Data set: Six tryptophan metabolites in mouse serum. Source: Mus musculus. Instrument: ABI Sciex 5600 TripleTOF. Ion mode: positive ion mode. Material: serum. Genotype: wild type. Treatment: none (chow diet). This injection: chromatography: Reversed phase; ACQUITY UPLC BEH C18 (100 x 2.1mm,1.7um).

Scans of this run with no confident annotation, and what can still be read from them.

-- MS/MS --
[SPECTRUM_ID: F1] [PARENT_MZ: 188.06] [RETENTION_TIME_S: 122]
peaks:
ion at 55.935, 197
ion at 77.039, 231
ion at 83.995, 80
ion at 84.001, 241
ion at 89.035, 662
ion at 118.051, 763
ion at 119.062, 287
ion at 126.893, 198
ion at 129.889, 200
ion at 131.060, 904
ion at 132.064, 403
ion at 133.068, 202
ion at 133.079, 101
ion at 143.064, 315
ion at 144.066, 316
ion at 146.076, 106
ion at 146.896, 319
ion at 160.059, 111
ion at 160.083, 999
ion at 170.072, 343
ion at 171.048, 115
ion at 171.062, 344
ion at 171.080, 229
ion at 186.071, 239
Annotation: Likely inorganic or metal-containing ion. This scan alone may not settle the call.

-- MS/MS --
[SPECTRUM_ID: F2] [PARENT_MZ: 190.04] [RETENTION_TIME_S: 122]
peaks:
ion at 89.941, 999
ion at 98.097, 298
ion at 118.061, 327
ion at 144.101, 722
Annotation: Likely inorganic or metal-containing ion. This scan alone may not settle the call.

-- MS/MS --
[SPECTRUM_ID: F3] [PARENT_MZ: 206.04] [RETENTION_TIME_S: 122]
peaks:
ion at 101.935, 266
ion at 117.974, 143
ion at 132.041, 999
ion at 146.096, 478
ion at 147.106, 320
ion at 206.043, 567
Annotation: Likely inorganic or metal-containing ion. This scan alone may not settle the call.

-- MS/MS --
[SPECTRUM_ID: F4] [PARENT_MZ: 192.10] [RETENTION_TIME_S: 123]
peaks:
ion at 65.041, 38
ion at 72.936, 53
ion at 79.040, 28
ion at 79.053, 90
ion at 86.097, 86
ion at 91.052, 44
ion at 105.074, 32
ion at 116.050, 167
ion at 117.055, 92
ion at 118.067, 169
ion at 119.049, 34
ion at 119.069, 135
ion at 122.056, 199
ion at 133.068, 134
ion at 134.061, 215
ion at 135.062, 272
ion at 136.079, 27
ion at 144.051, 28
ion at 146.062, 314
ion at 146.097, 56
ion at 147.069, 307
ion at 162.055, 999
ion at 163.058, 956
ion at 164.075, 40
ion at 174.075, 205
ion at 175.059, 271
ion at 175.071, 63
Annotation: Low-mass fragments fit 117.055 C5H9O3+, 116.050 C8H6N+. No formula scored well. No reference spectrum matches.

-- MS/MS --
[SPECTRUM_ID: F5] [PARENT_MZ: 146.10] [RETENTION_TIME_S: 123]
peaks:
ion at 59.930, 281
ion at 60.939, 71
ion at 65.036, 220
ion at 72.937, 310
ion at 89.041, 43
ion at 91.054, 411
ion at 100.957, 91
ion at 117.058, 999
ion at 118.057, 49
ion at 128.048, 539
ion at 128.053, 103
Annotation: Likely inorganic or metal-containing ion. This scan alone may not settle the call.

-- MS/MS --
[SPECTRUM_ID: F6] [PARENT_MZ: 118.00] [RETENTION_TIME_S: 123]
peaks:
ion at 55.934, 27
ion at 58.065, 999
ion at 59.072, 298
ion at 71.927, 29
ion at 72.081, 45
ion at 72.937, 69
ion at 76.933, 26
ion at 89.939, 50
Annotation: Likely inorganic or metal-containing ion. This scan alone may not settle the call.

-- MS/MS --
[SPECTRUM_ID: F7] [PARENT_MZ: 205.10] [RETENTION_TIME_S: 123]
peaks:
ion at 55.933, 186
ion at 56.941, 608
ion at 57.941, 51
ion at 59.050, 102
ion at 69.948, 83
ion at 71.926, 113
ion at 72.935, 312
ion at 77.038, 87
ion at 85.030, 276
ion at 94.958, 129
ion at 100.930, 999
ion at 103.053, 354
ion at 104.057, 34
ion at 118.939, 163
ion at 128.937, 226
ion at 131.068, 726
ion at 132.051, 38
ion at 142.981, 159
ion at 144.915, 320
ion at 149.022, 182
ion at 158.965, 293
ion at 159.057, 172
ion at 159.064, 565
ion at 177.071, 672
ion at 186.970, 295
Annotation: Likely inorganic or metal-containing ion. This scan alone may not settle the call.

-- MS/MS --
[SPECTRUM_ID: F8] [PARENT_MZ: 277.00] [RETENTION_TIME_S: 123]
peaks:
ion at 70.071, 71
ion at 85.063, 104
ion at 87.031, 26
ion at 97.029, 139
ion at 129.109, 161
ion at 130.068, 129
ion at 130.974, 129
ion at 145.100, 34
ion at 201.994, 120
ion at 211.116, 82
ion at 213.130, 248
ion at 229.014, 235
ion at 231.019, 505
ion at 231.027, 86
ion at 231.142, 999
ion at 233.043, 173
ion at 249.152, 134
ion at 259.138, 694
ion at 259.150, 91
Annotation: Likely inorganic or metal-containing ion. This scan alone may not settle the call.

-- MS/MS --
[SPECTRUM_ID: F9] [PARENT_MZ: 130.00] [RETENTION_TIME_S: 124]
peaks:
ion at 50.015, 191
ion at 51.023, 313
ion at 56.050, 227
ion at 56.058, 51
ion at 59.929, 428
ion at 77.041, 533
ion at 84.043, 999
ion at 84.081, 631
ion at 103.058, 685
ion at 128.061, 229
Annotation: Likely inorganic or metal-containing ion. This scan alone may not settle the call.

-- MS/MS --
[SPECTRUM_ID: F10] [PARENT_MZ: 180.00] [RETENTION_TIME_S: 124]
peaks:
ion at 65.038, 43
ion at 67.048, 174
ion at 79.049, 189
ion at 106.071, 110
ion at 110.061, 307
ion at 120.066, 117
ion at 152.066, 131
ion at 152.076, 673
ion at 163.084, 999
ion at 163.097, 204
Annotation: Likely inorganic or metal-containing ion. This scan alone may not settle the call.

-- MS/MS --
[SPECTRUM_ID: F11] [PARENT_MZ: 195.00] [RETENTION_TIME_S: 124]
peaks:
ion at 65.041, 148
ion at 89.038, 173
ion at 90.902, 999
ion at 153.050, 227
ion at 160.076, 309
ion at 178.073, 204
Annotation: Likely inorganic or metal-containing ion. This scan alone may not settle the call.

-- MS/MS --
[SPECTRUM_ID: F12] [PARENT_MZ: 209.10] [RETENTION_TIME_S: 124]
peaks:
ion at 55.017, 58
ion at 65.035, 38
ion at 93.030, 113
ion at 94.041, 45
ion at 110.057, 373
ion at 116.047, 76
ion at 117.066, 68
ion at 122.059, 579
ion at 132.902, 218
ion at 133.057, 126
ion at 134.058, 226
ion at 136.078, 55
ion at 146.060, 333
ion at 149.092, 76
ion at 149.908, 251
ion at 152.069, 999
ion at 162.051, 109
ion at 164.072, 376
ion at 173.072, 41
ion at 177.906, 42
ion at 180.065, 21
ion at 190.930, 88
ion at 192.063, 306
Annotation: Likely inorganic or metal-containing ion. This scan alone may not settle the call.

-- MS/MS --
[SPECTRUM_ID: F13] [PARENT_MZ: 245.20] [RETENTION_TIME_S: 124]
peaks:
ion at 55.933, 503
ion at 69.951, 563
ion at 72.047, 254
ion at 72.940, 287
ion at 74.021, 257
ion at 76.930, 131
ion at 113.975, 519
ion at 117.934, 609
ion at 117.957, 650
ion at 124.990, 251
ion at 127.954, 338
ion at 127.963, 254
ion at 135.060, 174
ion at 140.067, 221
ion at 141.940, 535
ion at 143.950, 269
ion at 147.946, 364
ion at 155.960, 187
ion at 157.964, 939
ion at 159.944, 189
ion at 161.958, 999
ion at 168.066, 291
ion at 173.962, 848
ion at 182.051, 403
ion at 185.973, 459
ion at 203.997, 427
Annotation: Likely inorganic or metal-containing ion. This scan alone may not settle the call.

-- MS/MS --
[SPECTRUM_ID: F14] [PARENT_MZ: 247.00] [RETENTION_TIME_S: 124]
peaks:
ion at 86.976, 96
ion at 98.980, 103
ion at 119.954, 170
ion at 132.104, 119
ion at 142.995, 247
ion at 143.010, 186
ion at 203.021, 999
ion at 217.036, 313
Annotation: Likely inorganic or metal-containing ion. This scan alone may not settle the call.

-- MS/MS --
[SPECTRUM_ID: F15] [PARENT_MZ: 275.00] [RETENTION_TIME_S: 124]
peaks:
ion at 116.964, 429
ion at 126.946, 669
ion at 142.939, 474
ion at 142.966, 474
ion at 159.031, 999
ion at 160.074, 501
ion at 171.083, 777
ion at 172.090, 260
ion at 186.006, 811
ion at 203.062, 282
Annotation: Likely inorganic or metal-containing ion. This scan alone may not settle the call.

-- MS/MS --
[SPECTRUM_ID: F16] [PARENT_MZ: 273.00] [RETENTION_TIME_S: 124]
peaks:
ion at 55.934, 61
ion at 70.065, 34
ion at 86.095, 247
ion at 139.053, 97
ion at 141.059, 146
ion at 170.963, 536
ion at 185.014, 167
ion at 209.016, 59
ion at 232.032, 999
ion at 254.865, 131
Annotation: Likely inorganic or metal-containing ion. This scan alone may not settle the call.
